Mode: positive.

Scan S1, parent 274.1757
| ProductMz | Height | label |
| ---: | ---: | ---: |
| 66.8861 | 5 |  |
| 72.0811 | 49 | C4H10N+ |
| 84.0808 | 15 | C5H10N+ |
| 84.9597 | 14 |  |
| 86.0966 | 27 | C5H12N+ |
| 87.9872 | 6 |  |
| 94.0654 | 6 | C6H8N+ |
| 111.0439 | 8 | C6H7O2+ |
| 115.0865 | 12 | C5H11N2O+ |
| 118.0864 | 11 | C5H12NO2+ |
| 129.1021 | 100 | C6H13N2O+ |
| 132.1015 | 8 | C6H14NO2+ |
| 146.0795 | 6 |  |
| 148.0760 | 8 | C9H10NO+ |
| 157.0974 | 26 | C7H13N2O2+ |
| 171.1135 | 33 | C8H15N2O2+ |
| 176.0708 | 7 |  |
| 176.9381 | 13 |  |
| 184.2163 | 6 |  |
| 187.1077 | 13 | C8H15N2O3+ (C4H9NO lost) |
| 189.0467 | 6 |  |
| 193.0684 | 7 |  |
| 204.9342 | 7 |  |
| 232.9280 | 47 |  |
| 250.9382 | 31 |  |
| 256.7761 | 6 |  |
Result: C12H24N3O4+; most likely C12H23N3O4 as [M+H]+. No structure assigned. A better scan would help confirm this. Estimated probability 0.87. RT = 43 s

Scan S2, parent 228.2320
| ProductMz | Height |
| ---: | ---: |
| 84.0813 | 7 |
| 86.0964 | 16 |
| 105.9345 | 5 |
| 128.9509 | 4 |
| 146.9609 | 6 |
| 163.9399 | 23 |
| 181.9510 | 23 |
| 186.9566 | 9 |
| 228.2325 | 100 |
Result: Reads as inorganic or metal-containing ion. Estimated probability 0.80. RT = 140 s

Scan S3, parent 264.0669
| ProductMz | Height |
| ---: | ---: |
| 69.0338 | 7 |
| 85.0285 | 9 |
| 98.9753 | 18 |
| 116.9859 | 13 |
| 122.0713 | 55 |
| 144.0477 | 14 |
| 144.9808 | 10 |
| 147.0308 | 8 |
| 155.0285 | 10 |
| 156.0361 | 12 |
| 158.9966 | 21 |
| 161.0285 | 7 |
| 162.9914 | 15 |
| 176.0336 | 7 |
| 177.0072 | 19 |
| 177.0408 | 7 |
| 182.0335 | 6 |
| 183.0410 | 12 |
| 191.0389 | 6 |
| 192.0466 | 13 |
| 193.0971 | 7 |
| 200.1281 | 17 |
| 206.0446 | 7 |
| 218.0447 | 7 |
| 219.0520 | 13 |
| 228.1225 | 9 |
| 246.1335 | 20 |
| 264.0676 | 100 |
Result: By mass alone: 85.0285 C4H5O2+, 69.0338 C4H5O+. No confident formula. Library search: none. RT = 19 s

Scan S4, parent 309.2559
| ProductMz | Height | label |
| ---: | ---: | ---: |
| 81.0700 | 5 | C6H9+ |
| 83.0856 | 2 | C6H11+ |
| 93.0699 | 3 | C7H9+ |
| 95.0856 | 4 | C7H11+ |
| 105.0699 | 3 | C8H9+ |
| 107.0856 | 4 | C8H11+ |
| 109.1011 | 4 | C8H13+ |
| 119.0852 | 3 | C9H11+ |
| 121.1013 | 3 | C9H13+ |
| 131.0852 | 2 | C10H11+ |
| 133.1010 | 2 | C10H13+ |
| 135.1165 | 2 | C10H15+ |
| 145.1011 | 39 | C11H13+ |
| 146.1046 | 2 |  |
| 147.1167 | 6 | C11H15+ |
| 149.1325 | 15 | C11H17+ |
| 159.1170 | 5 | C12H15+ |
| 161.1322 | 5 | C12H17+ |
| 173.1320 | 2 | C13H17+ |
| 185.1326 | 2 | C14H17+ |
| 187.1478 | 2 | C14H19+ |
| 199.1481 | 8 | C15H19+ |
| 201.1637 | 8 | C15H21+ |
| 213.1637 | 5 | C16H21+ (C7H12 lost) |
| 215.1794 | 9 | C16H23+ (C7H10 lost) |
| 227.1794 | 7 | C17H23+ (C6H10 lost) |
| 253.1952 | 2 | C19H25+ (C4H8 lost) |
| 309.2567 | 100 | precursor |
Result: Ion formula probably C23H33+. Another ion of the same compound would help confirm this. Estimated probability 0.58. RT = 324 s

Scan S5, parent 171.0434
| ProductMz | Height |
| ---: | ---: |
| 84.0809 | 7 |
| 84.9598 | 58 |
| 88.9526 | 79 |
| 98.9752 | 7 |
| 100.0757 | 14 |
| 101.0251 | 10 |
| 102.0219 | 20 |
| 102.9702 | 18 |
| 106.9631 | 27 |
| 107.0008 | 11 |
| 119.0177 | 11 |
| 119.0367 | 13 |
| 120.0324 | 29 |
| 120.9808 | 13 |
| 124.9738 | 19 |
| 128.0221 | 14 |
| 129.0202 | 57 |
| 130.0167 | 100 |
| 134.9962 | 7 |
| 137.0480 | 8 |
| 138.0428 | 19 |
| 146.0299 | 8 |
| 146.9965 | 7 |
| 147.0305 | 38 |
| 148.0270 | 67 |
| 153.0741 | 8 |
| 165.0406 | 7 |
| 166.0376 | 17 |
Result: No confident formula. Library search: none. RT = 15 s

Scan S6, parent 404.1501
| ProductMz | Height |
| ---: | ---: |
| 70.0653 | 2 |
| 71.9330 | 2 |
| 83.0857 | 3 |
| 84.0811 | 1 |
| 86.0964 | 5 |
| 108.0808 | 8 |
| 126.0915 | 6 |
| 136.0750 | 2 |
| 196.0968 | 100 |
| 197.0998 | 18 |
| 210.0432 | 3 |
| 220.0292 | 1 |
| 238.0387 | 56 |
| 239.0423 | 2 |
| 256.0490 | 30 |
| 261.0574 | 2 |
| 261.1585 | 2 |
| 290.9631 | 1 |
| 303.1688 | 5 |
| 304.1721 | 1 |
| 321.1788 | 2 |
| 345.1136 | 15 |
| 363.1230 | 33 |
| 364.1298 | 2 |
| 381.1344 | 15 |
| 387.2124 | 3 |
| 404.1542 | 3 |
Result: By mass alone: 126.0915 C7H12NO+, 108.0808 C7H10N+. No confident formula. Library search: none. RT = 170 s

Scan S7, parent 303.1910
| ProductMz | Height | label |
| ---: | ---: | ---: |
| 55.0307 | 2 |  |
| 70.0652 | 2 |  |
| 72.0811 | 28 | C4H10N+ |
| 84.0810 | 5 | C5H10N+ |
| 86.0964 | 17 | C5H12N+ |
| 88.0394 | 5 | C3H6NO2+ |
| 98.0967 | 5 | C6H12N+ |
| 104.9822 | 2 |  |
| 118.0499 | 3 |  |
| 124.0279 | 2 |  |
| 132.0806 | 2 |  |
| 143.1176 | 10 | C7H15N2O+ |
| 144.0799 | 3 |  |
| 144.1020 | 100 | C7H14NO2+ |
| 159.0915 | 10 | C10H11N2+ |
| 180.1016 | 10 |  |
| 188.0717 | 4 |  |
| 205.0989 | 4 |  |
| 287.1396 | 4 |  |
| 303.1934 | 3 | precursor |
Result: C14H27N2O5+; most likely C14H26N2O5 as [M+H]+. No structure assigned. Estimated probability 0.90. RT = 134 s

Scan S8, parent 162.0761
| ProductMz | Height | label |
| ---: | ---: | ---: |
| 55.0547 | 9 | C4H7+ |
| 56.0499 | 11 | C3H6N+ |
| 60.0448 | 7 | C2H6NO+ |
| 60.0812 | 11 | C3H10N+ |
| 62.0604 | 11 | C2H8NO+ |
| 69.0338 | 8 | C4H5O+ (C2H7NO3 lost) |
| 72.0446 | 17 | C3H6NO+ (C3H6O3 lost) |
| 84.0445 | 25 | C4H6NO+ (C2H6O3 lost) |
| 84.9598 | 100 |  |
| 85.0285 | 14 | C4H5O2+ (C2H7NO2 lost) |
| 90.0549 | 7 | C3H8NO2+ (C3H4O2 lost) |
| 96.0443 | 14 | C5H6NO+ (CH6O3 lost) |
| 97.0284 | 23 | C5H5O2+ (CH7NO2 lost) |
| 98.0600 | 18 | C5H8NO+ (CH2O2 + H2O lost) |
| 101.0597 | 33 | C5H9O2+ (CH3NO2 lost) |
| 102.0550 | 13 | C4H8NO2+ (C2H4O2 lost) |
| 102.9702 | 32 |  |
| 103.0389 | 8 | C4H7O3+ (C2H5NO lost) |
| 116.0706 | 19 | C5H10NO2+ (CH2O2 lost) |
| 120.9808 | 22 |  |
| 126.0913 | 28 |  |
| 127.0389 | 7 | C6H7O3+ (H2O + NH3 lost) |
| 133.0345 | 8 |  |
| 143.9968 | 9 |  |
| 144.0655 | 33 | C6H10NO3+ (H2O lost) |
| 144.1020 | 9 |  |
| 156.0361 | 9 |  |
| 162.0762 | 16 | precursor |
Result: Ion formula C6H12NO4+; adduct and structure open. Estimated probability 1.00. RT = 16 s

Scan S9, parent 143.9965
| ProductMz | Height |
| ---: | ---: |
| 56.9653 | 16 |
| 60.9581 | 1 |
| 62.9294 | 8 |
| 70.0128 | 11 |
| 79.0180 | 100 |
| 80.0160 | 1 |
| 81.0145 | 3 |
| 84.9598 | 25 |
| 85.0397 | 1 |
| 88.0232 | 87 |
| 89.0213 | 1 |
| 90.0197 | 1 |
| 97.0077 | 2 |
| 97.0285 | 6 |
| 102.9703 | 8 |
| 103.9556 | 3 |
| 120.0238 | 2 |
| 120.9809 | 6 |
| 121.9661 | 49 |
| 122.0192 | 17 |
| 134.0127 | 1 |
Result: By mass alone: 97.0285 C5H5O2+, 79.0180 C5H3O+. No confident formula. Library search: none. RT = 323 s

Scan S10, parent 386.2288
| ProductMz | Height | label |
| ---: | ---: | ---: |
| 110.0711 | 38 | C5H8N3+ |
| 156.0767 | 18 | C6H10N3O2+ |
| 183.2000 | 5 |  |
| 321.0201 | 5 |  |
| 340.2230 | 22 | C17H30N3O4+ (CH2O2 lost) |
| 386.2278 | 100 | precursor |
Result: Ion formula probably C18H32N3O6+. Estimated probability 0.62. RT = 89 s

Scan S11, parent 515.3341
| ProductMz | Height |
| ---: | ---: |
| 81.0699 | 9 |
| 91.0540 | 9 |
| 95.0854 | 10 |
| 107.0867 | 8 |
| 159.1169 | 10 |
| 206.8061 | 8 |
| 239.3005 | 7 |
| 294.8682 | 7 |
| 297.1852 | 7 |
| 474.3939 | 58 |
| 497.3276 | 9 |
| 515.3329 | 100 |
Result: Ion formula probably C29H48NaO6+. RT = 287 s

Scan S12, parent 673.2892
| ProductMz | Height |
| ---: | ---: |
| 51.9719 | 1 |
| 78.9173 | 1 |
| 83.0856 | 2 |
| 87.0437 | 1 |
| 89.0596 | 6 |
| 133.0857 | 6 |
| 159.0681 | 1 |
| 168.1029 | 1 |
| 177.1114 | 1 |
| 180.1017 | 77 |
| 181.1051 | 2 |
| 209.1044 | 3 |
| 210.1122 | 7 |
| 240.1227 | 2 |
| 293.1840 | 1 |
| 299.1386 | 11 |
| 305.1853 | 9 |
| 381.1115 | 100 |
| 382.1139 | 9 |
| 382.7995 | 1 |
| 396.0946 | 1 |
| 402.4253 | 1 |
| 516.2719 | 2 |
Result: By mass alone: 133.0857 C6H13O3+, 89.0596 C4H9O2+. No confident formula. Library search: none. RT = 266 s

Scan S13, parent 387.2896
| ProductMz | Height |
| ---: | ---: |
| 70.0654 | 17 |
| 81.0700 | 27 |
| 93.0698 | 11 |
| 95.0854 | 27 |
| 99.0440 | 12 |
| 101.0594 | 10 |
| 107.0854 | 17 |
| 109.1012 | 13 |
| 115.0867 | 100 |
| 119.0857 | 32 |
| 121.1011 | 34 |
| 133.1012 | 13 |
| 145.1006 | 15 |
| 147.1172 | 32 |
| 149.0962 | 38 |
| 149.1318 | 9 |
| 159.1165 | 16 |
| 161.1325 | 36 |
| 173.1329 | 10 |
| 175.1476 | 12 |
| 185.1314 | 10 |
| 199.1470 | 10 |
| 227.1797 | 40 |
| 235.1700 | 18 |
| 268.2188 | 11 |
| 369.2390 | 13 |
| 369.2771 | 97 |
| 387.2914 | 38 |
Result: By mass alone: 173.1329 C13H17+, 161.1325 C12H17+, 159.1165 C12H15+, 149.0962 C10H13O+, 147.1172 C11H15+, 145.1006 C11H13+, 133.1012 C10H13+, 121.1011 C9H13+, 119.0857 C9H11+, 115.0867 C5H11N2O+, 109.1012 C8H13+, 107.0854 C8H11+, 101.0594 C5H9O2+, 99.0440 C5H7O2+, 95.0854 C7H11+, 93.0698 C7H9+, 81.0700 C6H9+, 70.0654 C4H8N+. Often a marker: 70.0654 (proline immonium); isomers are possible. No confident formula. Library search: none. RT = 322 s

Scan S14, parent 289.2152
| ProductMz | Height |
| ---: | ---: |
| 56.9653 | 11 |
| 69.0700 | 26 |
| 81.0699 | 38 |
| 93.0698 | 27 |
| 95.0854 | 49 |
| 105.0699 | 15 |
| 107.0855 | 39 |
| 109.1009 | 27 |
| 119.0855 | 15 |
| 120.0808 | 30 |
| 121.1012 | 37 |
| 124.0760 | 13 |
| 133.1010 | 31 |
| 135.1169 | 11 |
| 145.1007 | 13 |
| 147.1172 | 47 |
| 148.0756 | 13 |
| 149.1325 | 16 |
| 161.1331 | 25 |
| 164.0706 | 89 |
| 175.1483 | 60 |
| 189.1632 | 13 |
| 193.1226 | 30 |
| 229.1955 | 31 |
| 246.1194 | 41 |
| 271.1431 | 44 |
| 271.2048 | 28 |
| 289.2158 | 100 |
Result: Precursor loses H2O to 271.2048. By mass alone: 161.1331 C12H17+, 149.1325 C11H17+, 147.1172 C11H15+, 145.1007 C11H13+, 135.1169 C10H15+, 133.1010 C10H13+, 121.1012 C9H13+, 119.0855 C9H11+, 109.1009 C8H13+, 107.0855 C8H11+, 105.0699 C8H9+, 95.0854 C7H11+, 93.0698 C7H9+, 81.0699 C6H9+, 69.0700 C5H9+. No confident formula. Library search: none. RT = 258 s

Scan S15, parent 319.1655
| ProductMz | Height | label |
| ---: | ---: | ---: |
| 72.0811 | 7 | C4H10N+ |
| 84.0810 | 13 | C5H10N+ |
| 86.0965 | 11 | C5H12N+ |
| 120.0802 | 8 | C8H10N+ |
| 150.0911 | 11 | C9H12NO+ |
| 177.0774 | 8 | C10H11NO2+• |
| 195.0890 | 30 | C10H13NO3+• |
| 220.1335 | 15 | C13H18NO2+ (C4H5NO2 lost) |
| 251.9766 | 6 |  |
| 255.1142 | 11 |  |
| 259.1080 | 8 | C14H15N2O3+ (C3H8O lost) |
| 301.1184 | 8 |  |
| 301.1529 | 30 |  |
| 319.1653 | 100 | precursor |
Result: Ion formula C17H23N2O4+; adduct and structure open. Another ion of the same compound would help confirm this. Estimated probability 0.91. RT = 152 s

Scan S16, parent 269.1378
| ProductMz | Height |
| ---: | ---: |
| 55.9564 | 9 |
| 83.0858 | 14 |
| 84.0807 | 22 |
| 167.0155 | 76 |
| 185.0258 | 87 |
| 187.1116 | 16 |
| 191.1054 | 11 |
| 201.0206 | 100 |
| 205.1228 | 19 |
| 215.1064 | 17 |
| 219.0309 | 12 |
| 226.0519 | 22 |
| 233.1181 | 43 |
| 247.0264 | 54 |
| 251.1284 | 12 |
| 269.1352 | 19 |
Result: Precursor loses H2O to 251.1284, 3 H2O to 215.1064, CH2O2 + H2O to 205.1228. By mass alone: 84.0807 C5H10N+, 83.0858 C6H11+. Often a marker: 84.0807 (lysine or pipecolate immonium); isomers are possible. No confident formula. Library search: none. RT = 156 s

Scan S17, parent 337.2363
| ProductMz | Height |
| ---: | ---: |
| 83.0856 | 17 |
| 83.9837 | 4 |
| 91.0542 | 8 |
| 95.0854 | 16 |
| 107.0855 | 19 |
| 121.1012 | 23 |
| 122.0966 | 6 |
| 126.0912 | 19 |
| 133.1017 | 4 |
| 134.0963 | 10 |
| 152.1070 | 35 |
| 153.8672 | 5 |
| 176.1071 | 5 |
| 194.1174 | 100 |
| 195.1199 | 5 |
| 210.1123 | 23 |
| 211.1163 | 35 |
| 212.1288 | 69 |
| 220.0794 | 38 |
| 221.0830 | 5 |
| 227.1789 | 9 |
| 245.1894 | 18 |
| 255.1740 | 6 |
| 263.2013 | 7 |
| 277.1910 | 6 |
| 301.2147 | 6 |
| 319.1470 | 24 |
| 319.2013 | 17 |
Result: By mass alone: 134.0963 C9H12N+, 126.0912 C7H12NO+, 122.0966 C8H12N+, 121.1012 C9H13+, 107.0855 C8H11+, 95.0854 C7H11+, 91.0542 C7H7+, 83.0856 C6H11+. No confident formula. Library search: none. RT = 223 s

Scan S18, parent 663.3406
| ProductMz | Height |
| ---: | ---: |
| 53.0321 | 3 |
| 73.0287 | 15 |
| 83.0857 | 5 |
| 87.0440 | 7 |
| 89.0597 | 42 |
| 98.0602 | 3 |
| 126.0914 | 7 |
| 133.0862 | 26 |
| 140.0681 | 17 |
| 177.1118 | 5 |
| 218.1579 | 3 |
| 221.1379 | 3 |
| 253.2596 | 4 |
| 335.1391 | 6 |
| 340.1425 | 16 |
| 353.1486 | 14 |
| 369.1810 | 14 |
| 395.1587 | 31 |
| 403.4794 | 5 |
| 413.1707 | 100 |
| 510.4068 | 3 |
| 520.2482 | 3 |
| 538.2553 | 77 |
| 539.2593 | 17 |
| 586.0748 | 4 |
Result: By mass alone: 133.0862 C6H13O3+, 126.0914 C7H12NO+, 89.0597 C4H9O2+, 87.0440 C4H7O2+, 83.0857 C6H11+, 73.0287 C3H5O2+. Often a marker: 133.0862 (polyethylene glycol unit), 89.0597 (polyethylene glycol unit); isomers are possible. No confident formula. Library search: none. RT = 272 s

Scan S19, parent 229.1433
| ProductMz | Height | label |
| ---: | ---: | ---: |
| 72.9966 | 6 |  |
| 81.0699 | 43 | C6H9+ |
| 91.0544 | 11 | C7H7+ |
| 107.0854 | 8 | C8H11+ |
| 119.0856 | 10 | C9H11+ |
| 123.1164 | 15 | C9H15+ |
| 147.1167 | 100 | C11H15+ (CH6O4 lost) |
| 164.0485 | 10 |  |
| 164.0755 | 10 |  |
| 165.1273 | 42 | C11H17O+ (CH2O2 + H2O lost) |
| 175.1118 | 12 | C12H15O+ (3 H2O lost) |
| 229.1425 | 82 | precursor |
Result: Likely the lipid FA 12:2;O2 (C12H20O4, [M+H]+). Estimated probability 0.70. RT = 202 s

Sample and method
Organism: Rattus norvegicus
Acquired on: maXis
Study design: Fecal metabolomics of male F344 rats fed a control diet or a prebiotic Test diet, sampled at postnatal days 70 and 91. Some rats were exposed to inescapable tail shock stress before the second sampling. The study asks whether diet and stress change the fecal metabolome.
Preparation in this study: Fecal pellets (50 mg) extracted in 50% MeOH with bead homogenization, lyophilized and resuspended. Kinetex C18 UHPLC with a water/acetonitrile formic acid gradient, positive ESI, data-dependent MS/MS.
This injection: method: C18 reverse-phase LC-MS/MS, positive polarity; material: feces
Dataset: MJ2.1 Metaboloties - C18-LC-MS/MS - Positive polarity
